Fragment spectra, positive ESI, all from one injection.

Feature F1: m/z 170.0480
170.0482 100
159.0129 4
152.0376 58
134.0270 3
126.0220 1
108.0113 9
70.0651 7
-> Tentatively 2-(2-hydroxyethylamino)ethanesulfonic acid, O=S(=O)(O)CCNCCO (C4H11NO4S, [M+H]+). Likely class: Organic sulfonic acids and derivatives. tR 10.8 min.
Annotated peaks: 170.0482 C4H12NO4S+ precursor; 152.0376 C4H10NO3S+ (H2O lost); 134.0270 C4H8NO2S+ (2 H2O lost); 108.0113 C2H6NO2S+ (C2H6O2 lost); 70.0651 C4H8N+ (H4O4S lost)
Chance of each structure for C4H11NO4S [M+H]+: 2-(2-hydroxyethylamino)ethanesulfonic acid, O=S(=O)(O)CCNCCO, p=58%; not listed, p=42%

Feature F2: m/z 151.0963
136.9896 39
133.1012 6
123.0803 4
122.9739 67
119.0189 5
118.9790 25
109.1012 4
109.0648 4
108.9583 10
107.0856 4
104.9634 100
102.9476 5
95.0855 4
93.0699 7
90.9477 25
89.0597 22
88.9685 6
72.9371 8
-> C6H15O4+; most likely C6H14O4 as [M+H]+. No structure assigned. Some main peaks are unassigned, so the spectrum may be mixed. tR 10.5 min.

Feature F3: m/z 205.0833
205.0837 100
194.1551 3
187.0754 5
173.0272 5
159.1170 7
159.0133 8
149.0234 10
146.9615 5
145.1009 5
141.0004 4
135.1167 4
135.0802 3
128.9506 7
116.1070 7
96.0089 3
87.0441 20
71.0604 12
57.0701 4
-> Ion formula C10H14NaO3+; adduct and structure open. Another ion of the same compound would help confirm this. tR 10.6 min.

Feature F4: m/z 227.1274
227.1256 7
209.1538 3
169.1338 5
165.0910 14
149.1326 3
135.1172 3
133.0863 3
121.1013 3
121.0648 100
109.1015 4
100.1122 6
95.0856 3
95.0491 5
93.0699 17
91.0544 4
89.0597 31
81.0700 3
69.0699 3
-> C12H19O4+; most likely C12H18O4 as [M+H]+. No structure assigned. tR 10.4 min.
Annotated peaks: 227.1256 C12H19O4+ precursor; 165.0910 C10H13O2+ (C2H6O2 lost); 121.0648 C8H9O+; 95.0491 C6H7O+; 93.0699 C7H9+; 91.0544 C7H7+; 89.0597 C4H9O2+
Chance of each structure for C12H18O4 [M+H]+: 2-[2-(2-phenoxyethoxy)ethoxy]ethanol, OCCOCCOCCOc1ccccc1, p=43%; not listed, p=57%

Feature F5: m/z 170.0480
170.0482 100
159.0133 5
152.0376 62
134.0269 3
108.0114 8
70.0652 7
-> Tentatively 2-(2-hydroxyethylamino)ethanesulfonic acid, O=S(=O)(O)CCNCCO (C4H11NO4S, [M+H]+). Likely class: Organic sulfonic acids and derivatives. tR 10.4 min.
Annotated peaks: 170.0482 C4H12NO4S+ precursor; 152.0376 C4H10NO3S+ (H2O lost); 134.0269 C4H8NO2S+ (2 H2O lost); 108.0114 C2H6NO2S+ (C2H6O2 lost); 70.0652 C4H8N+ (H4O4S lost)
Chance of each structure for C4H11NO4S [M+H]+: 2-(2-hydroxyethylamino)ethanesulfonic acid, O=S(=O)(O)CCNCCO, p=58%; not listed, p=42%

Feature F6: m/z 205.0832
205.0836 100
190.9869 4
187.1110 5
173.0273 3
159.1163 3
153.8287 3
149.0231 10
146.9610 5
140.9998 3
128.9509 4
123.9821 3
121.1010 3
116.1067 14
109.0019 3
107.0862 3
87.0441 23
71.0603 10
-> Ion formula C10H14NaO3+; adduct and structure open. Another ion of the same compound would help confirm this. tR 10.8 min.

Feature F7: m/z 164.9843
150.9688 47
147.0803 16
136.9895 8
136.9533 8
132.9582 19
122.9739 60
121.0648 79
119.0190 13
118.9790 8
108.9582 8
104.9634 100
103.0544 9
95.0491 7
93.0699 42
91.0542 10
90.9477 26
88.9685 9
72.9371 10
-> Reads as iron adduct ion (FeC3H9O4+). tR 10.8 min.

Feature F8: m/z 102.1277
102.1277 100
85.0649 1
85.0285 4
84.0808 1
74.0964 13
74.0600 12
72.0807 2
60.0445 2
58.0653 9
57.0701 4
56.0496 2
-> Tentatively Triethylamine, CCN(CC)CC (C6H15N, [M+H]+). tR 10.5 min.
Annotated peaks: 102.1277 C6H16N+ precursor; 74.0964 C4H12N+ (C2H4 lost); 72.0807 C4H10N+ (C2H6 lost); 58.0653 C3H8N+ (C3H8 lost); 57.0701 C4H9+ (C2H7N lost)
Chance of each structure for C6H15N [M+H]+: Triethylamine, CCN(CC)CC, p=56%; not listed, p=44%

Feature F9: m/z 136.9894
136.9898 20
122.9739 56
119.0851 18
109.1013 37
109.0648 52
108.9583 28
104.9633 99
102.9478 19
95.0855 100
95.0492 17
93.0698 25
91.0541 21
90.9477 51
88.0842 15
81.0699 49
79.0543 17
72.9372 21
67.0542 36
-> Reads as iron adduct ion (FeC2H9O3+). tR 10.6 min.

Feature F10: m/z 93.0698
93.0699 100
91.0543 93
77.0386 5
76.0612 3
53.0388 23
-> Ion formula C7H9+; adduct and structure open. tR 10.5 min.

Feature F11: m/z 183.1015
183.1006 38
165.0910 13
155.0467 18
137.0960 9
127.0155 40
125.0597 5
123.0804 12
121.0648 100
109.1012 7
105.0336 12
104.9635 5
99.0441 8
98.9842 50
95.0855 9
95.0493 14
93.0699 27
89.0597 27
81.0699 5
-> C10H15O3+; most likely C10H14O3 as [M+H]+. No structure assigned. tR 10.6 min.
Annotated peaks: 183.1006 C10H15O3+ precursor; 165.0910 C10H13O2+ (H2O lost); 137.0960 C9H13O+ (CH2O2 lost); 125.0597 C7H9O2+ (C3H6O lost); 123.0804 C8H11O+ (C2H4O2 lost); 121.0648 C8H9O+ (C2H6O2 lost); 109.1012 C8H13+ (C2H2O3 lost); 105.0336 C7H5O+ (C3H10O2 lost); 99.0441 C5H7O2+ (C5H8O lost); 95.0855 C7H11+ (C3H4O3 lost); 95.0493 C6H7O+ (C4H8O2 lost); 93.0699 C7H9+ (C3H6O3 lost); 89.0597 C4H9O2+ (C6H6O lost); 81.0699 C6H9+
Chance of each structure for C10H14O3 [M+H]+: 2-(2-phenoxyethoxy)ethanol, OCCOCCOc1ccccc1, p=22%; not listed, p=78%

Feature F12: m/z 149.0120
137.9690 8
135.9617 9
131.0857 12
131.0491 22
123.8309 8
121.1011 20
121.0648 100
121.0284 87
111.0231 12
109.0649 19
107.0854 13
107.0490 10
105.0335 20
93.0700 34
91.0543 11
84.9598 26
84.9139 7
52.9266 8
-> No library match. No confident formula. tR 10.5 min.

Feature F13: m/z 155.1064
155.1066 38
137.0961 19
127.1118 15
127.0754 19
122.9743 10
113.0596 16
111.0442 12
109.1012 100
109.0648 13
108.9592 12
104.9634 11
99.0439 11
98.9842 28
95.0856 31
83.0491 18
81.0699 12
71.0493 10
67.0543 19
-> C9H15O2+; most likely C9H14O2 as [M+H]+. No structure assigned. tR 10.8 min.
Annotated peaks: 155.1066 C9H15O2+ precursor; 137.0961 C9H13O+ (H2O lost); 127.1118 C8H15O+ (CO lost); 127.0754 C7H11O2+ (C2H4 lost); 113.0596 C6H9O2+ (C3H6 lost); 111.0442 C6H7O2+ (C3H8 lost); 109.1012 C8H13+ (CH2O2 lost); 109.0648 C7H9O+ (C2H6O lost); 99.0439 C5H7O2+ (C4H8 lost); 95.0856 C7H11+ (C2H4O2 lost); 83.0491 C5H7O+ (C4H8O lost); 81.0699 C6H9+ (C3H6O2 lost); 71.0493 C4H7O+ (C5H8O lost); 67.0543 C5H7+ (C4H8O2 lost)

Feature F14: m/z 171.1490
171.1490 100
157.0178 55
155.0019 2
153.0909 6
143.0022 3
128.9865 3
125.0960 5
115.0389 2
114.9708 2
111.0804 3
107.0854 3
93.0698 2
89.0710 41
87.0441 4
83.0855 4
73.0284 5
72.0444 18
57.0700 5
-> Best ion formula, uncertain: C9H19N2O+. tR 10.7 min.

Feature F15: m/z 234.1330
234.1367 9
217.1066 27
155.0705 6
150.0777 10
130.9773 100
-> Best ion formula, uncertain: C10H20NO5+. This scan alone may not settle the call. tR 10.7 min.

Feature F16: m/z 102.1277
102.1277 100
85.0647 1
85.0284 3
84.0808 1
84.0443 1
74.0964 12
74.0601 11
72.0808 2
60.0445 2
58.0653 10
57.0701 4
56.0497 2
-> Tentatively Triethylamine, CCN(CC)CC (C6H15N, [M+H]+). Likely class: Organonitrogen compounds. tR 10.7 min.
Annotated peaks: 102.1277 C6H16N+ precursor; 74.0964 C4H12N+ (C2H4 lost); 72.0808 C4H10N+ (C2H6 lost); 58.0653 C3H8N+ (C3H8 lost); 57.0701 C4H9+ (C2H7N lost)
Chance of each structure for C6H15N [M+H]+: Triethylamine, CCN(CC)CC, p=56%; not listed, p=44%

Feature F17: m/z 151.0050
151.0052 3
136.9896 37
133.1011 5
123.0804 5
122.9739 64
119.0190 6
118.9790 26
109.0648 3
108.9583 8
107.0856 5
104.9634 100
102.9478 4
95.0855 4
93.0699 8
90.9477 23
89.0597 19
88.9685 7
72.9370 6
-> Likely inorganic or metal-containing ion. tR 10.8 min.

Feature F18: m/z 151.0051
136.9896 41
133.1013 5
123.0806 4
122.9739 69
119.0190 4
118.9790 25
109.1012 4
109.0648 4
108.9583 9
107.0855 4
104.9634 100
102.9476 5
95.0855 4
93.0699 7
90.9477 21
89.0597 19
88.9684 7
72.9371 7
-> Likely inorganic or metal-containing ion. tR 10.4 min.

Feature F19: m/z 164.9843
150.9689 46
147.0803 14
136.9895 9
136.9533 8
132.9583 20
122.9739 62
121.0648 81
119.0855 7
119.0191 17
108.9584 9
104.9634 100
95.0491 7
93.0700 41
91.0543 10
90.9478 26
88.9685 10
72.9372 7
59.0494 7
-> Reads as iron adduct ion (FeC3H9O4+). tR 10.4 min.

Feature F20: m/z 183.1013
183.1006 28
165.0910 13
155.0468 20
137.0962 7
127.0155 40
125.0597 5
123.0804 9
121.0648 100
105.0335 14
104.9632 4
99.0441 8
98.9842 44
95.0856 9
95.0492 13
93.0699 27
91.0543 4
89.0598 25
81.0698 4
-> C10H15O3+; most likely C10H14O3 as [M+H]+. No structure assigned. tR 10.8 min.
Annotated peaks: 183.1006 C10H15O3+ precursor; 165.0910 C10H13O2+ (H2O lost); 137.0962 C9H13O+ (CH2O2 lost); 125.0597 C7H9O2+ (C3H6O lost); 123.0804 C8H11O+ (C2H4O2 lost); 121.0648 C8H9O+ (C2H6O2 lost); 105.0335 C7H5O+ (C3H10O2 lost); 99.0441 C5H7O2+ (C5H8O lost); 95.0856 C7H11+ (C3H4O3 lost); 95.0492 C6H7O+ (C4H8O2 lost); 93.0699 C7H9+ (C3H6O3 lost); 91.0543 C7H7+ (C3H8O3 lost); 89.0598 C4H9O2+ (C6H6O lost); 81.0698 C6H9+
Chance of each structure for C10H14O3 [M+H]+: 2-(2-phenoxyethoxy)ethanol, OCCOCCOc1ccccc1, p=22%; not listed, p=78%

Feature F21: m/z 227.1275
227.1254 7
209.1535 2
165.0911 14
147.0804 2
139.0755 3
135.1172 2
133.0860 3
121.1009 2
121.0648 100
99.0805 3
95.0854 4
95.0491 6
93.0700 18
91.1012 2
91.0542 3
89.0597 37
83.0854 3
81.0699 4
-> C12H19O4+; most likely C12H18O4 as [M+H]+. No structure assigned. tR 10.6 min.
Annotated peaks: 227.1254 C12H19O4+ precursor; 165.0911 C10H13O2+ (C2H6O2 lost); 121.0648 C8H9O+; 95.0854 C7H11+; 95.0491 C6H7O+; 93.0700 C7H9+; 89.0597 C4H9O2+
Chance of each structure for C12H18O4 [M+H]+: 2-[2-(2-phenoxyethoxy)ethoxy]ethanol, OCCOCCOCCOc1ccccc1, p=43%; not listed, p=57%

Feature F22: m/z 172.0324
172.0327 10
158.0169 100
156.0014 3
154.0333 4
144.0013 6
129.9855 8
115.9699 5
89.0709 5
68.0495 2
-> Likely metal adduct ion. tR 10.5 min.

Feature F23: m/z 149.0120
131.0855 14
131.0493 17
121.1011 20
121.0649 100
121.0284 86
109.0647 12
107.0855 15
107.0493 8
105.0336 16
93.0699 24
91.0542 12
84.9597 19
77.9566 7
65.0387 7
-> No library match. No confident formula. tR 10.7 min.

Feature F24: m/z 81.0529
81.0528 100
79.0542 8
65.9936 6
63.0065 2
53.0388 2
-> Best ion formula, uncertain: C5H6N+. The selected precursor is its M+1 isotope peak. tR 10.8 min.

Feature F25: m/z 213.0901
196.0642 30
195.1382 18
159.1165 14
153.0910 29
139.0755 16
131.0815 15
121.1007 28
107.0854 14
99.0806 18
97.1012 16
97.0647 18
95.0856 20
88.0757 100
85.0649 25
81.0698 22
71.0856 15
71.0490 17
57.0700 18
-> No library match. Candidate ion formulas, none certain: C6H17N2O4S+, score 0.13. Losses from the precursor: NH3 to 196.0642. By mass alone: 107.0854 C8H11+, 95.0856 C7H11+, 88.0757 C4H10NO+, 81.0698 C6H9+, 71.0856 C5H11+, 57.0700 C4H9+. tR 10.8 min.

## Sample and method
MS platform: Q Exactive HF
Method: LC-HRMS Q Exactive HF, positive mode
Setting: river, Luxembourg monitoring
Material: river surface water
Extract: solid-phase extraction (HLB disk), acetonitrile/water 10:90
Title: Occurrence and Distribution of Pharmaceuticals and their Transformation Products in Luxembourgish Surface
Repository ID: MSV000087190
